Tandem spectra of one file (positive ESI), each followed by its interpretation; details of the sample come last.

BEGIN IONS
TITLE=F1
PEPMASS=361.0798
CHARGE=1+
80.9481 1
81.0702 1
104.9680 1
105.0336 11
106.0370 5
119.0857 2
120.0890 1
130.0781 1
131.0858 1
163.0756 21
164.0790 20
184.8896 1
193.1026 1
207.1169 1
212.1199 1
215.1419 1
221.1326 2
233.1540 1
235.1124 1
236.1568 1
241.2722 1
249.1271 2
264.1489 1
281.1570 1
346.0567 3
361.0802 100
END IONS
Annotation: Tentative formulas, best first: C13H18N2O8P+ 0.54. If right, neutral C13H17N2O8P, [M+H]+. By mass alone: 119.0857 C9H11+. RT 621 s.

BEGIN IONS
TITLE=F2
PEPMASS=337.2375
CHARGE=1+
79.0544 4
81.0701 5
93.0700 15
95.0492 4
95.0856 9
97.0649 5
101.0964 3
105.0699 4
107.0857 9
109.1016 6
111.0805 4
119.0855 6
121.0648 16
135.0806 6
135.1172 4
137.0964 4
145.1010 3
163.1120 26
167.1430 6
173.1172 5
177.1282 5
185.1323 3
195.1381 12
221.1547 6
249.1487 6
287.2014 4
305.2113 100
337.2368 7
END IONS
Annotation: Likely formula C20H32O4 ([M+H]+, ion C20H33O4+). Confidence 0.72. RT 622 s.

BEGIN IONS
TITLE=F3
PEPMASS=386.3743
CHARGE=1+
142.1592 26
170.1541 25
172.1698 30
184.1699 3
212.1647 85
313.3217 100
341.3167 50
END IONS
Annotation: Best ion formula, uncertain: C22H48N3O2+. Confidence 0.85. RT 624 s.

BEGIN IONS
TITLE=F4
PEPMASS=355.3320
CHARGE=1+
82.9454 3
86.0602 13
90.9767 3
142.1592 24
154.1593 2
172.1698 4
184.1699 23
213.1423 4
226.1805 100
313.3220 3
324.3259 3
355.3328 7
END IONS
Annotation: Likely formula C21H42N2O2 ([M+H]+, ion C21H43N2O2+). Likely class: Carboxylic acids and derivatives. Confidence 0.89. RT 628 s.

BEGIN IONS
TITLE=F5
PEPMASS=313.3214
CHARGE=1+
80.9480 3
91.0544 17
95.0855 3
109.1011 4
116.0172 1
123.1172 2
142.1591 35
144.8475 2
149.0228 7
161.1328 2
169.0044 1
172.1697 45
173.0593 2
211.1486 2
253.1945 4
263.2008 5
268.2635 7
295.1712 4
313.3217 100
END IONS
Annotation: Likely formula C19H40N2O ([M+H]+, ion C19H41N2O+). Confidence 0.80. RT 628 s.
Structure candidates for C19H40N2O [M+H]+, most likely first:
  CCCCCCCCNCCC(=O)NCCCCCCCC (in silico) (0.15)
  something else (0.85)

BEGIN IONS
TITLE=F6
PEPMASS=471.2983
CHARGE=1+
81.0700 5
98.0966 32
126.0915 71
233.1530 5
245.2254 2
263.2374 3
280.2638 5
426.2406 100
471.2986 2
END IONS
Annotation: Mass differences fit C2H7N to 426.2406. By mass alone: 126.0915 C7H12NO+, 98.0966 C6H12N+. RT 629 s.

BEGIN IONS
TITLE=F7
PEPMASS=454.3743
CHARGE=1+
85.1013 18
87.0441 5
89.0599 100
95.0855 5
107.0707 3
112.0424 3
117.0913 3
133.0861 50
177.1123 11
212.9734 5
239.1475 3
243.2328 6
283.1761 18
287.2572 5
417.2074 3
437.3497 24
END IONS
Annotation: [M+NH4]+ of C23H48O7; a weak lead is CCCCCCCCCCCOCCOCCOCCOCCOCCOCCO or something close to it. Likely class: Organooxygen compounds. Confidence 0.66. RT 630 s.
Structure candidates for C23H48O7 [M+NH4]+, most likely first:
  CCCCCCCCCCCOCCOCCOCCOCCOCCOCCO (0.66)
  something else (0.34)

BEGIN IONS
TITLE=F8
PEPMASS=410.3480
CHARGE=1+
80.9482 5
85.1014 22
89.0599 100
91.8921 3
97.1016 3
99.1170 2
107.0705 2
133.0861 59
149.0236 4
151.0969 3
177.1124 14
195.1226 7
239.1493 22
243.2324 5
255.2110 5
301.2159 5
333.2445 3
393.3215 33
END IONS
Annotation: [M+NH4]+ of C21H44O6; a weak lead is 2-[2-[2-[2-(2-undecoxyethoxy)ethoxy]ethoxy]ethoxy]ethanol, CCCCCCCCCCCOCCOCCOCCOCCOCCO or something close to it. Likely class: Organooxygen compounds. Confidence 0.66. RT 631 s.
Structure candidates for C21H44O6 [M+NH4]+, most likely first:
  2-[2-[2-[2-(2-undecoxyethoxy)ethoxy]ethoxy]ethoxy]ethanol, CCCCCCCCCCCOCCOCCOCCOCCOCCO (0.66)
  CC(C)CCCCCCCCOCCOCCOCCOCCOCCO (0.05)
  something else (0.29)

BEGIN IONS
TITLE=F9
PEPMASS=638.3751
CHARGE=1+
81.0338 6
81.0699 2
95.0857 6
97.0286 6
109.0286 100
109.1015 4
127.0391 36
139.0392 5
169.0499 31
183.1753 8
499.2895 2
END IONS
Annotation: [M+NH4]+ of C30H52O13; probably CCCCCCCCCCCCCC(=O)OC1C(OC(C)=O)C(COC(C)=O)OC(OCC(O)C(O)CO)C1OC(C)=O or a near isomer. Likely class: Saccharolipids. Confidence 0.71. RT 631 s.
Structure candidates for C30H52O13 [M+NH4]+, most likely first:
  CCCCCCCCCCCCCC(=O)OC1C(OC(C)=O)C(COC(C)=O)OC(OCC(O)C(O)CO)C1OC(C)=O (0.71)
  CCCCCCCCCCCC(=O)OC1C(OC(C)=O)C(COC(C)=O)OC(OCC(O)C(O)CO)C1OC(=O)CCC (0.03)
  something else (0.26)

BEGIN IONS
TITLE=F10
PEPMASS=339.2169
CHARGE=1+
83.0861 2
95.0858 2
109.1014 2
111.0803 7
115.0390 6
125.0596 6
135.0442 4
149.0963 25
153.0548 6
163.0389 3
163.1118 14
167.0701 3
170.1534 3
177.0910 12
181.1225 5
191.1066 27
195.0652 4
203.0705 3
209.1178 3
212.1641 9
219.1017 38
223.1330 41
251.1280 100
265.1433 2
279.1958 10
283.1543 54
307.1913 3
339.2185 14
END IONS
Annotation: Likely formula C19H30O5 ([M+H]+, ion C19H31O5+). Confidence 0.85. RT 632 s.

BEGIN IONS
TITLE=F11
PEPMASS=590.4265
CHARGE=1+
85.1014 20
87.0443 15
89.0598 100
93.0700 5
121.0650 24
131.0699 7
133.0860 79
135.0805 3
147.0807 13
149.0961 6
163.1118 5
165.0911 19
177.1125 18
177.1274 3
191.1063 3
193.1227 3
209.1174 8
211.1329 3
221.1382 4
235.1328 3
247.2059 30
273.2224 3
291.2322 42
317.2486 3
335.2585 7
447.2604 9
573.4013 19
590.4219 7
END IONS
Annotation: [M+NH4]+ of C31H56O9; a weak lead is CCCCCCCCCc1ccc(OCCOCCOCCOCCOCCOCCOCCOCCO)cc1 or something close to it. Likely class: Phenol ethers. Confidence 0.52. RT 633 s.
Structure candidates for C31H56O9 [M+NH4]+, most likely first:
  CCCCCCCCCc1ccc(OCCOCCOCCOCCOCCOCCOCCOCCO)cc1 (0.30)
  CCCCCCC(C)(C)c1ccc(OCCOCCOCCOCCOCCOCCOCCOCCO)cc1 (0.20)
  something else (0.50)

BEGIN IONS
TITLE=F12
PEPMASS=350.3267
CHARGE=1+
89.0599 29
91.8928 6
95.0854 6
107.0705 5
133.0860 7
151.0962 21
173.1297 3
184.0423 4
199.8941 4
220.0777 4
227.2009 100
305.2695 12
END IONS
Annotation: The ion is C19H44NO4+. Much of the strong signal is not assigned to this ion. RT 633 s.

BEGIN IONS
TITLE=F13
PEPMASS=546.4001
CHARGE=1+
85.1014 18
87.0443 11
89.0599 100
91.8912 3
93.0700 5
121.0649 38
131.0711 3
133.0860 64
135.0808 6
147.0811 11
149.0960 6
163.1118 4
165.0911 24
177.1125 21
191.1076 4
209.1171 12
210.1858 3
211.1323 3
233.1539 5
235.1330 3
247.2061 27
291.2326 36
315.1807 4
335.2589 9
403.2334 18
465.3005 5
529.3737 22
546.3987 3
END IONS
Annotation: [M+NH4]+ of C29H52O8; a weak lead is CCCCCCCCCc1ccc(OCCOCCOCCOCCOCCOCCOCCO)cc1 or something close to it. Likely class: Benzene and substituted derivatives. Confidence 0.52. RT 634 s.
Structure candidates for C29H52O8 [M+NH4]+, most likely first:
  CCCCCCCCCc1ccc(OCCOCCOCCOCCOCCOCCOCCO)cc1 (0.22)
  CCCCCCC(C)(C)c1ccc(OCCOCCOCCOCCOCCOCCOCCO)cc1 (0.18)
  something else (0.60)

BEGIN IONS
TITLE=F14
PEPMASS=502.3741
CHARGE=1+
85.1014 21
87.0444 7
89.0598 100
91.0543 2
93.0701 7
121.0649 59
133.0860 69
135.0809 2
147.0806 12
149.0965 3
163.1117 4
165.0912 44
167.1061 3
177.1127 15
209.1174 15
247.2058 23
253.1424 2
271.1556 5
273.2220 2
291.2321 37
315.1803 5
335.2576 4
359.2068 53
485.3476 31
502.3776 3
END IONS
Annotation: [M+NH4]+ of C27H48O7; a weak lead is CCCCCCCCCc1ccc(OCCOCCOCCOCCOCCOCCO)cc1 or something close to it. Likely class: Benzene and substituted derivatives. Confidence 0.51. RT 635 s.
Structure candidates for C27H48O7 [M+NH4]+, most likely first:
  CCCCCCC(C)(C)c1ccc(OCCOCCOCCOCCOCCOCCO)cc1 (0.21)
  CCCCCCCCCc1ccc(OCCOCCOCCOCCOCCOCCO)cc1 (0.14)
  something else (0.65)

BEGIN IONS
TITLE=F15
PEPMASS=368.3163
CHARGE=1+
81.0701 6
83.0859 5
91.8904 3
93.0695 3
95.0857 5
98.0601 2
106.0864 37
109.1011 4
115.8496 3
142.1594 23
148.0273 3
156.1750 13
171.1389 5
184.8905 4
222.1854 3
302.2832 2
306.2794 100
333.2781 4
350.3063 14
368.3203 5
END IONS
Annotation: Likely the lipid FA 18:2 amide of 2-(2-aminoethoxy)ethanol (C22H41NO3, [M+H]+). Confidence 0.78. RT 635 s.

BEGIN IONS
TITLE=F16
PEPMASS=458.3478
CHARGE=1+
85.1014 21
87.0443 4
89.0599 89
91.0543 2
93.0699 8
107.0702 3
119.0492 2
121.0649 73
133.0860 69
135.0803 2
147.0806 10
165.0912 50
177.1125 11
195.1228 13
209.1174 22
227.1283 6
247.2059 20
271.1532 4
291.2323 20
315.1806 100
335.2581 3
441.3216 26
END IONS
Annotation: [M+NH4]+ of C25H44O6; a weak lead is CCCCCCCCCc1ccc(OCCOCCOCCOCCOCCO)cc1 or something close to it. Likely class: Benzene and substituted derivatives. Confidence 0.51. RT 635 s.
Structure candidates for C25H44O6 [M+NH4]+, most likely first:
  CCCCCCC(C)(C)c1ccc(OCCOCCOCCOCCOCCO)cc1 (0.28)
  CCCCCCCCCc1ccc(OCCOCCOCCOCCOCCO)cc1 (0.14)
  something else (0.58)

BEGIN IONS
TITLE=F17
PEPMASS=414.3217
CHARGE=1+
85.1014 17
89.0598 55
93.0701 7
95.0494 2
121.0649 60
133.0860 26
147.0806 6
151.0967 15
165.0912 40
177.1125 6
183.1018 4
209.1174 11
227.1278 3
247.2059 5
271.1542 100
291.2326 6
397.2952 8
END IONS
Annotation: Likely formula C23H40O5 ([M+NH4]+, ion C23H44NO5+). Confidence 1.00. RT 636 s.
Structure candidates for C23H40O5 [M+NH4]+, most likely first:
  CCCCCCC(C)(C)c1ccc(OCCOCCOCCOCCO)cc1 (0.30)
  something else (0.70)

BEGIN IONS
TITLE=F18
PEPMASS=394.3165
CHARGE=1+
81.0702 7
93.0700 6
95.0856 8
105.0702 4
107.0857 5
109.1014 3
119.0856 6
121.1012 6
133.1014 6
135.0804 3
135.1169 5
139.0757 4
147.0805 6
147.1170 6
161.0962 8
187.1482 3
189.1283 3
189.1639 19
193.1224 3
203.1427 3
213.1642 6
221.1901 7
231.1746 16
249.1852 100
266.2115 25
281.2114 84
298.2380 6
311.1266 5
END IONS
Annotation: The ion is C20H44NO6+. This scan alone may not settle the call. Much of the strong signal is not assigned to this ion. RT 638 s.

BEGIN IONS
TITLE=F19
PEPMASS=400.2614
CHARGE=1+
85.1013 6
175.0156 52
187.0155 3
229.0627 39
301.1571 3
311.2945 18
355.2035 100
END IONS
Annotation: Tentative formulas, best first: C21H39NO4P+ 0.87. Mass differences fit C2H7N to 355.2035. By mass alone: 85.1013 C6H13+. RT 639 s.

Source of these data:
Source given for the study: Ocean Environmental Samples
Instrument: Q Exactive
Method: Q Exactive LC-MS
Data set: 220420 PlumesBlooms EnvMetabOrbi
